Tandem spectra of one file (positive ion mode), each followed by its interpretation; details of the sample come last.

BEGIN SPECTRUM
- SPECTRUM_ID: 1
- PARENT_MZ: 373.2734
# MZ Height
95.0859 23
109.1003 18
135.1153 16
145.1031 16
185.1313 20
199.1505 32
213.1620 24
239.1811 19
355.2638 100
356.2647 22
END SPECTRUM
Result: Ion formula C24H37O3+; adduct and structure open. RT 289 s.

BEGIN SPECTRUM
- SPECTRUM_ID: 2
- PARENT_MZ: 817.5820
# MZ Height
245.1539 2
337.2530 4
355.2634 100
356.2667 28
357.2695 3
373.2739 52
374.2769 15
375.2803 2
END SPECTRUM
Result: Ion formula C48H81O10+; adduct and structure open. RT 291 s.

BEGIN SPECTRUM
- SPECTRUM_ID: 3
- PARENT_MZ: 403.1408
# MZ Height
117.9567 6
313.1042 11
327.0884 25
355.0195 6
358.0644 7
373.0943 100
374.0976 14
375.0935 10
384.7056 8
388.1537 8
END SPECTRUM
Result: Ion formula C21H23O8+; adduct and structure open. This scan alone may not settle the call. RT 297 s.

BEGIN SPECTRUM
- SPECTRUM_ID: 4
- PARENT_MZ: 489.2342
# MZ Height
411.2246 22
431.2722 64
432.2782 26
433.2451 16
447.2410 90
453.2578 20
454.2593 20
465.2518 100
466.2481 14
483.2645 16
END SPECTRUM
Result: No formula scored well. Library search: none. RT 297 s.

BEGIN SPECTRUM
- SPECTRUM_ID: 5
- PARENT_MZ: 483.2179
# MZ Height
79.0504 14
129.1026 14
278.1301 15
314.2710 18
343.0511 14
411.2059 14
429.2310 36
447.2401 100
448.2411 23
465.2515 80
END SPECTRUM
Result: Precursor loses HCl to 447.2401. No formula scored well. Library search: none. RT 298 s.

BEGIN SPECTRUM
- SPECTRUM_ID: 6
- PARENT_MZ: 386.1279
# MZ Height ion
109.0494 10
117.0699 13 C9H9+
157.0435 16
215.0970 16
229.1091 100 C14H15NO2+•
230.1157 52 C12H14N4O+•
231.1260 62
266.8688 10
293.0774 14 C16H11N3O3+•
386.1272 46 C18H20N5O3S+ precursor
END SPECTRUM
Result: C18H20N5O3S+; most likely C18H19N5O3S as [M+H]+. No structure assigned. This scan alone may not settle the call. Confidence 0.92. RT 303 s.

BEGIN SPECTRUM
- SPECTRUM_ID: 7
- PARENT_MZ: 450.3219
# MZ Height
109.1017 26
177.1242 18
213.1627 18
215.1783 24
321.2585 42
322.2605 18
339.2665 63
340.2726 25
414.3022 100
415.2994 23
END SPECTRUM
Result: Ion formula C26H44NO5+; adduct and structure open. RT 305 s.

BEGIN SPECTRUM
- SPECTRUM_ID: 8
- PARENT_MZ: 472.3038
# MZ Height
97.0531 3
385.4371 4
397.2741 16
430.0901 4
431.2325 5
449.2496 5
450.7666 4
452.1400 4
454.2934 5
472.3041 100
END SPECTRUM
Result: Best ion formula, uncertain: C26H43NNaO5+. RT 305 s.

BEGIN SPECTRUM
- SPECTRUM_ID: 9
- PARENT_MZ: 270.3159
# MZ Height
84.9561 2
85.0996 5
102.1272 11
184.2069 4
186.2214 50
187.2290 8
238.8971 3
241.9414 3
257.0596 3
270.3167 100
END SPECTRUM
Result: Low-mass fragments fit 102.1272 C6H16N+. Tentative formulas, best first: C18H40N+ 0.27. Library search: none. RT 313 s.

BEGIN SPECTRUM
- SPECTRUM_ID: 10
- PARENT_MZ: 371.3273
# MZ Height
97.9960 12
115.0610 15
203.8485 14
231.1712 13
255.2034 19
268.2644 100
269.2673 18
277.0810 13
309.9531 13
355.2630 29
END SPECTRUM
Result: Best ion formula, uncertain: C21H43N2O3+. This scan alone may not settle the call. Some main peaks are unassigned, so the spectrum may be mixed. RT 320 s.

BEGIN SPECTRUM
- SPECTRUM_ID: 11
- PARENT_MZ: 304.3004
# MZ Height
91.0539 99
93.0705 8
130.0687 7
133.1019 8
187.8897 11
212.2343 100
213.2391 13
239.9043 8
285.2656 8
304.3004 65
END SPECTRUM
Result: Ion formula C21H38N+; adduct and structure open. This scan alone may not settle the call. RT 337 s.

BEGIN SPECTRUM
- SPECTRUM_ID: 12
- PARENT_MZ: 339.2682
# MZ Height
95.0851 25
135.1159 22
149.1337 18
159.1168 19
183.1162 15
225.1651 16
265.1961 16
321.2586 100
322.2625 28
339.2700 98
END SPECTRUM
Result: Low-mass fragments fit 159.1168 C12H15+, 135.1159 C10H15+, 95.0851 C7H11+. No formula scored well. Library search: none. RT 358 s.

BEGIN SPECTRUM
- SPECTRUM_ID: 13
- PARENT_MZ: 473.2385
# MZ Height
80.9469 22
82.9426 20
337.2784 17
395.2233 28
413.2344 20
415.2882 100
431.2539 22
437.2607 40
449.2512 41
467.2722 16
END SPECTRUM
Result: Precursor loses HCl to 437.2607. No formula scored well. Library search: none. RT 360 s.

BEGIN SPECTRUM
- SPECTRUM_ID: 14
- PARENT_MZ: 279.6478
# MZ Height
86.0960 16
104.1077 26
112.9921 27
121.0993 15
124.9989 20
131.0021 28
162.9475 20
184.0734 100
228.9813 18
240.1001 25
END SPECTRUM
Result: No formula scored well. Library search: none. RT 361 s.

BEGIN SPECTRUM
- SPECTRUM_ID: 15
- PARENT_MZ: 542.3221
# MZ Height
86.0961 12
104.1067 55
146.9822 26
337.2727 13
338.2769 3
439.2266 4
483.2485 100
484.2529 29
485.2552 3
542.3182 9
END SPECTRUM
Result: Ion formula C26H50NNaO7P+; adduct and structure open. RT 362 s.

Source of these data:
Species: Lactobacillus vaginalis
MS platform: maXis
Preparation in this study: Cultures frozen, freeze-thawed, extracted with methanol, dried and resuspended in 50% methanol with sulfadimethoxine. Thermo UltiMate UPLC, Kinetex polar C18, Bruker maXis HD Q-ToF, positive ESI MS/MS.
This injection: medium: fecal culture medium with bile salts; strain: Lactobacillus vaginalis EX336960VC12; method: polar C18 reverse phase, positive ESI, maXis Q-ToF; time: 72 h anaerobic incubation; material: bacterial culture; extract: methanol
Title: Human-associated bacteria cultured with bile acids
